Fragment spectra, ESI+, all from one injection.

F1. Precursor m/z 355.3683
strong (>30%): 144.174 [C9H22N+] 355.368 [precursor]
medium (5-30%): 57.070 [C4H9+] 71.085 [C5H11+] 74.048 88.074 93.069 [C7H9+] 130.160 [C8H20N+] 137.059 143.083 172.206 [C11H26N+] 186.220 200.236 [C13H30N+] 201.243 202.088 214.251 298.271 325.198
weak (<5%): 97.100 [C7H13+] 118.049 129.053 168.140 184.073 193.102 275.186
ID: Best ion formula, uncertain: C22H47N2O+. Confidence 0.84. Retention 505 s.

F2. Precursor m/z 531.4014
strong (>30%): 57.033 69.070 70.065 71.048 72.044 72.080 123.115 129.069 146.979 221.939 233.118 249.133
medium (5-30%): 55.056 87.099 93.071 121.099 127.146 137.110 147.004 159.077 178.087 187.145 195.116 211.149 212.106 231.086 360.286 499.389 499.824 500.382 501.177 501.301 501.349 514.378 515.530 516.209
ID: Small ions: 129.069 C10H9+, 72.080 C4H10N+, 72.044 C3H6NO+, 70.065 C4H8N+, 69.070 C5H9+, 57.033 C3H5O+. Often a marker: 70.065 (proline immonium); isomers are possible. Candidate ion formulas, none certain: C28H55N2O7+ (score 0.47, explains 60%). Retention 509 s.

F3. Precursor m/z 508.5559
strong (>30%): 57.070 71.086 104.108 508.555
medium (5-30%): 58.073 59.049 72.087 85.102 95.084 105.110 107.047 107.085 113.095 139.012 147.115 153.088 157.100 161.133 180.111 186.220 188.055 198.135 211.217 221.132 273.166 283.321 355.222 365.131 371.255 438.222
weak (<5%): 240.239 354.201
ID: Small ions: 161.133 C12H17+, 107.085 C8H11+, 104.108 C5H14NO+, 85.102 C6H13+, 71.086 C5H11+, 59.049 C3H7O+, 57.070 C4H9+. Often a marker: 104.108 (choline); isomers are possible. Retention 506 s.

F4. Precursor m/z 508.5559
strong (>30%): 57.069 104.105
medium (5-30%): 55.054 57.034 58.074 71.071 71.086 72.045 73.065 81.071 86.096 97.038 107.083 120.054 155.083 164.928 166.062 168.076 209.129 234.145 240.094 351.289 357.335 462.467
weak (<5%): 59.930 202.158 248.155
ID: Small ions: 168.076 C7H10N3O2+, 86.096 C5H12N+, 81.071 C6H9+, 73.065 C4H9O+, 72.045 C3H6NO+, 71.086 C5H11+, 57.069 C4H9+, 57.034 C3H5O+, 55.054 C4H7+. Retention 507 s.

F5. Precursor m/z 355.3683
strong (>30%): 57.070 [C4H9+]
medium (5-30%): 60.043 72.088 79.053 103.054 119.085 [C9H11+] 145.102 241.156 256.121 311.179
weak (<5%): 91.053 [C7H7+]
ID: Likely formula C22H46N2O ([M+H]+, ion C22H47N2O+). A better scan would help confirm this. Confidence 0.91. Retention 505 s.

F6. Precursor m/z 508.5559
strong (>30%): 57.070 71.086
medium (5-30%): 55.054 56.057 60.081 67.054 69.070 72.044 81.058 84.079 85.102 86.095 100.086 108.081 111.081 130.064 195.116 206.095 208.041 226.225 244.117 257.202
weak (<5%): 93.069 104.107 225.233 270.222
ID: Small ions: 111.081 C7H11O+, 108.081 C7H10N+, 85.102 C6H13+, 72.044 C3H6NO+, 71.086 C5H11+, 69.070 C5H9+, 67.054 C5H7+, 60.081 C3H10N+, 57.070 C4H9+, 55.054 C4H7+. Candidate ion formulas, none certain: C33H70N3+ (score 0.15, explains 66%). Retention 502 s.

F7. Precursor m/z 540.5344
strong (>30%): 60.044 [C2H6NO+] 286.274 [C17H36NO2+] 300.289 [C18H38NO2+] 540.535 [precursor]
medium (5-30%): 57.070 [C4H9+] 83.086 [C6H11+] 85.100 101.022 133.082 166.168 175.137 184.072 255.211 256.208 268.261 269.265 269.280 272.256 282.279 [C18H36NO+] 283.280 284.294 [C18H38NO+] 285.298 287.277 296.289 298.311 [C19H40NO+] 299.312 301.293 314.305 [C19H40NO2+]
weak (<5%): 169.084 288.204 317.173
ID: Best ion formula, uncertain: C34H70NO3+. A better scan would help confirm this. Confidence 0.82. Retention 512 s.

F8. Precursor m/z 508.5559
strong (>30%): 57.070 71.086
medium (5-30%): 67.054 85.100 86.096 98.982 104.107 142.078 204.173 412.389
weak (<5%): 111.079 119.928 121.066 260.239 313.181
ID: Small ions: 104.107 C5H14NO+, 86.096 C5H12N+, 71.086 C5H11+, 67.054 C5H7+, 57.070 C4H9+. Retention 503 s.

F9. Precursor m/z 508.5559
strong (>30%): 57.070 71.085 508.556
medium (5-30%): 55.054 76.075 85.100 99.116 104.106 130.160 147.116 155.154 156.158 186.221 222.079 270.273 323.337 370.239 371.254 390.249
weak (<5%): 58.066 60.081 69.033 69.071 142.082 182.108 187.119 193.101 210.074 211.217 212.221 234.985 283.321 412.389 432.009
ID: Small ions: 155.154 C9H19N2+, 147.116 C11H15+, 130.160 C8H20N+, 99.116 C7H15+, 76.075 C3H10NO+, 71.085 C5H11+, 60.081 C3H10N+, 57.070 C4H9+, 55.054 C4H7+. Candidate ion formulas, none certain: C33H70N3+ (score 0.12, explains 55%). Retention 503 s.

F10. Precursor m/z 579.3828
strong (>30%): 109.100 [C8H13+] 119.086 [C9H11+] 121.100 [C9H13+] 125.096 [C8H13O+] 411.268 [C30H35O+] 579.381 [precursor]
medium (5-30%): 69.033 [C4H5O+] 83.086 [C6H11+] 104.105 105.069 [C8H9+] 107.084 110.103 131.083 147.116 [C11H15+] 157.100 159.083 161.133 [C12H17+] 167.105 171.114 173.132 [C13H17+] 195.116 [C15H15+] 199.150 211.146 213.125 215.144 [C15H19O+] 221.134 225.127 [C16H17O+] 226.166 237.127 [C17H17O+] 249.164 [C19H21+] 263.180 [C20H23+] 283.205 [C20H27O+] 329.224 443.388 491.352 [C33H47O3+] 563.328
ID: Best ion formula, uncertain: C40H51O3+. This ion alone may not settle the call. Confidence 0.60. Retention 500 s.

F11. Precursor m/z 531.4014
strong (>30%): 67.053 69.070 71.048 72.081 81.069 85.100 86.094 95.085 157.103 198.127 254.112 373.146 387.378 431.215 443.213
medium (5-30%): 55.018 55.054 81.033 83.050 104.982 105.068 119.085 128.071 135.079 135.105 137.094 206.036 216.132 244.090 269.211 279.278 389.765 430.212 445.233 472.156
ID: Small ions: 128.071 C6H10NO2+, 119.085 C9H11+, 95.085 C7H11+, 85.100 C6H13+, 81.069 C6H9+, 72.081 C4H10N+, 69.070 C5H9+, 55.054 C4H7+, 55.018 C3H3O+. Retention 510 s.

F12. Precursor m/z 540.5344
strong (>30%): 60.044 [C2H6NO+]
medium (5-30%): 55.055 [C4H7+] 56.050 [C3H6N+] 56.057 57.070 [C4H9+] 67.055 [C5H7+] 71.086 [C5H11+] 77.037 79.054 [C6H7+] 82.073 83.084 93.069 [C7H9+] 97.101 [C7H13+]
weak (<5%): 58.030 [C2H4NO+] 131.086 [C10H11+]
ID: Best ion formula, uncertain: C34H70NO3+. Confidence 0.63. Retention 508 s.

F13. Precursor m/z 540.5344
strong (>30%): 60.044 [C2H6NO+] 286.273 [C17H36NO2+] 300.290 [C18H38NO2+] 540.533 [precursor]
medium (5-30%): 61.049 122.104 251.237 [C17H31O+] 268.262 [C17H34NO+] 269.149 272.256 282.281 [C18H36NO+] 284.293 287.278 296.294 [C19H38NO+] 298.313 301.292 314.303 481.337
weak (<5%): 57.069 121.100 184.073 247.133 265.251 270.276 302.298 311.308 474.173
ID: Best ion formula, uncertain: C34H70NO3+. A better scan would help confirm this. Confidence 0.82. Retention 509 s.

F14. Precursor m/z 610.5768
strong (>30%): 55.054 [C4H7+] 60.045 [C2H6NO+] 60.081 [C3H10N+] 282.279 [C18H36NO+] 610.574 [precursor]
medium (5-30%): 57.070 [C4H9+] 69.070 [C5H9+] 70.065 [C4H8N+] 74.058 81.070 [C6H9+] 82.063 83.049 [C5H7O+] 83.085 [C6H11+] 86.096 [C5H12N+] 87.044 [C4H7O2+] 93.068 97.099 109.101 [C8H13+] 111.045 [C6H7O2+] 125.097 135.080 [C9H11O+] 146.122 151.075 [C9H11O2+] 171.117 [C13H15+] 173.094 181.025 182.150 185.130 199.146 207.117 219.115 224.202 [C14H26NO+] 225.205 272.259 [C16H34NO2+] 283.193 477.929
ID: Best ion formula, uncertain: C38H76NO4+. Confidence 0.58. Retention 498 s.

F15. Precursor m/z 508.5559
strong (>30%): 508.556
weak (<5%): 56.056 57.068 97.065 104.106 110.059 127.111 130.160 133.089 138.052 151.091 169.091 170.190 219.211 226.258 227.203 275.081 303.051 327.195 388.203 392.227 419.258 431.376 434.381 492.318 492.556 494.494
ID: Small ions: 170.190 C11H24N+, 130.160 C8H20N+, 97.065 C6H9O+. Retention 504 s.

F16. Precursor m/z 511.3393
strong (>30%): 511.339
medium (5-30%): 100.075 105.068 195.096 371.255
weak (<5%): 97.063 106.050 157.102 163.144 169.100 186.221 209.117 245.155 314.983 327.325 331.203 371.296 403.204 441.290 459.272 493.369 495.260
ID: Best ion formula, uncertain: C30H48NaO5+. A better scan would help confirm this. Retention 512 s.

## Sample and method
Sample origin: Tunicata
Mass spectrometer: 6545 Q-TOF LC/MS
Preparation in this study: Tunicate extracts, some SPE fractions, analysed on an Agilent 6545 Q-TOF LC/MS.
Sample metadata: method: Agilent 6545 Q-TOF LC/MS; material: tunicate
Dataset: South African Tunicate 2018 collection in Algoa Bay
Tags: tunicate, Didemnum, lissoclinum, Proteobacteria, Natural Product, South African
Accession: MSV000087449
